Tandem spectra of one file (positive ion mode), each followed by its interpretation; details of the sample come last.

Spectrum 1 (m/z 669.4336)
669.4324 (100) (C40H61O8+ (precursor)), 87.0444 (18) (C4H7O2+), 646.4236 (6), 646.9272 (6), 647.4492 (5), 145.0872 (4) (C7H13O3+)
Which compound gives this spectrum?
Ion formula probably C40H61O8+. A better scan would help confirm this. Elutes at 9.5 min.
Structure candidates for C40H60O8 [M+H]+, most likely first: C=C(C)C(=O)OC(COCC(CC)CCCC)COc1ccc2c(OCC(COCC(CC)CCCC)OC(=O)C(=C)C)cccc2c1 0.06; C=C(C)C(=O)OC(COCC(CC)CCCC)COc1ccc2cc(OCC(COCC(CC)CCCC)OC(=O)C(=C)C)ccc2c1 0.04; C=C(C)C(=O)OC(COCC(CC)CCCC)COc1ccc2ccc(OCC(COCC(CC)CCCC)OC(=O)C(=C)C)cc2c1 0.04; not listed 0.86

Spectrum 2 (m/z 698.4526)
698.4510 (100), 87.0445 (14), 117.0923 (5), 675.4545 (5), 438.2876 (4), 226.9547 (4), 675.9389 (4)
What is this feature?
Reads as siloxane background ion. A better scan would help confirm this. Elutes at 9.7 min.

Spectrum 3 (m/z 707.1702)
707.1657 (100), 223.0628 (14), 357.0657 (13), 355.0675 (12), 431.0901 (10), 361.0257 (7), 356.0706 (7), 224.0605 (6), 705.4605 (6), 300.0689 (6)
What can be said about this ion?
Reads as siloxane background ion. A better scan would help confirm this. Elutes at 9.8 min.

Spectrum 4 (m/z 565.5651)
282.2789 (100) (C18H36NO+), 310.3113 (99) (C20H40NO+), 327.3372 (27) (C20H43N2O+), 299.3054 (26) (C18H39N2O+), 311.3130 (23), 158.9640 (15), 563.3790 (14), 309.3281 (14) (C20H41N2+), 283.2838 (14), 281.2965 (12) (C18H37N2+)
Best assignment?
[M+H]+ of C36H72N2O2; probably N-[2-(hexadecanoylamino)ethyl]octadecanamide, CCCCCCCCCCCCCCCCCC(=O)NCCNC(=O)CCCCCCCCCCCCCCC or a near isomer. Elutes at 10.3 min.
Structure candidates for C36H72N2O2 [M+H]+, most likely first: N-[2-(hexadecanoylamino)ethyl]octadecanamide, CCCCCCCCCCCCCCCCCC(=O)NCCNC(=O)CCCCCCCCCCCCCCC 0.72; not listed 0.28

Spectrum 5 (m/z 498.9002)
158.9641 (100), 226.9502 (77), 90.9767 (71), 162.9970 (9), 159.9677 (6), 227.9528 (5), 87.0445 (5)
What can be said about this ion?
Probably not a sample metabolite as such: salt cluster ion, C7H3O10F6Na6+. Elutes at 11.3 min.

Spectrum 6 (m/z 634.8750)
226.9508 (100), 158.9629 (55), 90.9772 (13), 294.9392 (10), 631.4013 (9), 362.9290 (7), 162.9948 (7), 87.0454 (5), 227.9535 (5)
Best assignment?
Reads as inorganic or metal-containing ion. Elutes at 11.3 min.

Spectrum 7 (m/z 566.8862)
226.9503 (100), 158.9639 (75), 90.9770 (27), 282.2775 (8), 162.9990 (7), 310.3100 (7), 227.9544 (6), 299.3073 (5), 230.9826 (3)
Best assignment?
Reads as inorganic or metal-containing ion. Elutes at 11.4 min.

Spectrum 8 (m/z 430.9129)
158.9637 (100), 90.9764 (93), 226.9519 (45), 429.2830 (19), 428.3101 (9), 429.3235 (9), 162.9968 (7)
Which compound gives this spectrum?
Probably not a sample metabolite as such: salt cluster ion, C6H6O12Na7+. Elutes at 11.4 min.

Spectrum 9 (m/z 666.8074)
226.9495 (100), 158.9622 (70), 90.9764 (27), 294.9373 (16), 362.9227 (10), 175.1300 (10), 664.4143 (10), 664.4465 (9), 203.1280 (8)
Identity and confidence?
Reads as inorganic or metal-containing ion. Elutes at 11.5 min.

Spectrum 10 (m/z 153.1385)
153.1385 (100) (C9H17N2+ (precursor)), 96.0805 (12) (C6H10N+), 125.1049 (5), 111.0944 (4)
What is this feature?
Ion formula C9H17N2+; adduct and structure open. Likely class: Azepanes. A better scan would help confirm this. Elutes at 11.7 min.

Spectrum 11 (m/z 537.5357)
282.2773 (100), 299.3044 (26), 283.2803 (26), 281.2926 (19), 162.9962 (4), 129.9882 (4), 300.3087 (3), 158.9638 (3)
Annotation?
Ion formula probably C34H69N2O2+. A better scan would help confirm this. Elutes at 11.7 min.

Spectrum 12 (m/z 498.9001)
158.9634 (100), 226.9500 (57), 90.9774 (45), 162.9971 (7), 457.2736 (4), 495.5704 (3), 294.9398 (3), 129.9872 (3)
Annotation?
Probably not a sample metabolite as such: salt cluster ion, C7H3O10F6Na6+. Elutes at 11.8 min.

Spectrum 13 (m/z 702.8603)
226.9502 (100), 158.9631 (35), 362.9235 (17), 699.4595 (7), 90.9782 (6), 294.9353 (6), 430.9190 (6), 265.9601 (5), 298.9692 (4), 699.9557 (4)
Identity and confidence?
Probably not a sample metabolite as such: salt cluster ion, C7H14O21P2Na9+. A better scan would help confirm this. Elutes at 11.9 min.

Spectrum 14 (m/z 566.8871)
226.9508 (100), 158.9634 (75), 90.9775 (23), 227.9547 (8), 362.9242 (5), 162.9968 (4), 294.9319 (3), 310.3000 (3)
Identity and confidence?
Reads as inorganic or metal-containing ion. Elutes at 11.9 min.

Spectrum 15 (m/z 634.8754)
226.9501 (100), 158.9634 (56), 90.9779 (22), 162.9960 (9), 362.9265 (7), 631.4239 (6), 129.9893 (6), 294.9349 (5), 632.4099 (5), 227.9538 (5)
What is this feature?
Reads as inorganic or metal-containing ion. Elutes at 11.9 min.

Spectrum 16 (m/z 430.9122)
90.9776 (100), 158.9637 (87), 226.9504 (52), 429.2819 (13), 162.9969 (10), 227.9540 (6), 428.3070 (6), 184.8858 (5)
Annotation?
Probably not a sample metabolite as such: salt cluster ion, C6H6O12Na7+. Elutes at 12.0 min.

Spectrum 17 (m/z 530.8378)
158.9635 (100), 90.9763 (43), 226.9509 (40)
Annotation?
Probably not a sample metabolite as such: salt cluster ion, C5H9O12Cl2Na7K+. Elutes at 12.0 min.

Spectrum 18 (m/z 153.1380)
153.1381 (100) (C9H17N2+ (precursor)), 96.0797 (11), 125.1067 (10) (C7H13N2+), 111.0913 (6) (C6H11N2+), 98.0841 (4), 136.0992 (1)
Best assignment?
Ion formula C9H17N2+; adduct and structure open. Likely class: Azepanes. Elutes at 12.2 min.

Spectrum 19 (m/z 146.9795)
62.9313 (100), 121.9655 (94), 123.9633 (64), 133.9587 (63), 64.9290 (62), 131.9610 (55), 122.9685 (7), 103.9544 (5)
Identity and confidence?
Reads as inorganic or metal-containing ion. Elutes at 12.2 min.

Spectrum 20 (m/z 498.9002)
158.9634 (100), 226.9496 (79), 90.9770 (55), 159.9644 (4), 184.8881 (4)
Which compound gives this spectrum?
Probably not a sample metabolite as such: salt cluster ion, C7H3O10F6Na6+. Elutes at 12.2 min.

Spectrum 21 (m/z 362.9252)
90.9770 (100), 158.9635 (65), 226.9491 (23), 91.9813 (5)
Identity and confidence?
Reads as inorganic or metal-containing ion. Elutes at 12.2 min.

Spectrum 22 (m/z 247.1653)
124.0866 (100) (C6H10N3+), 148.0868 (22) (C8H10N3+), 165.1118 (10), 107.0598 (7) (C6H7N2+), 125.0887 (4)
What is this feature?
Ion formula probably C12H19N6+. Elutes at 12.2 min.

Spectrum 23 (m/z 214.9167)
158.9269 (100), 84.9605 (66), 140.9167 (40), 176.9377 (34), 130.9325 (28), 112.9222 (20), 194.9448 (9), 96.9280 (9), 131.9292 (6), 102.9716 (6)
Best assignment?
Reads as inorganic or metal-containing ion. Elutes at 12.3 min.

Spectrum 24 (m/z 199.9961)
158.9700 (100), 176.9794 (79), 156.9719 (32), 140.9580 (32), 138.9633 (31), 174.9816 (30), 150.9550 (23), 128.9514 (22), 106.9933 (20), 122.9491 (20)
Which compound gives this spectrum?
Reads as inorganic or metal-containing ion. Elutes at 12.5 min.

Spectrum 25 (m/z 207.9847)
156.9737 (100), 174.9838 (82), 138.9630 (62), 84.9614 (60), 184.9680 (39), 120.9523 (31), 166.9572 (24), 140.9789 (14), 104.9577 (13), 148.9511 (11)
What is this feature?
Reads as inorganic or metal-containing ion. Elutes at 12.5 min.

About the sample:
Organism: Mus musculus
Mass spectrometer: maXis
Preparation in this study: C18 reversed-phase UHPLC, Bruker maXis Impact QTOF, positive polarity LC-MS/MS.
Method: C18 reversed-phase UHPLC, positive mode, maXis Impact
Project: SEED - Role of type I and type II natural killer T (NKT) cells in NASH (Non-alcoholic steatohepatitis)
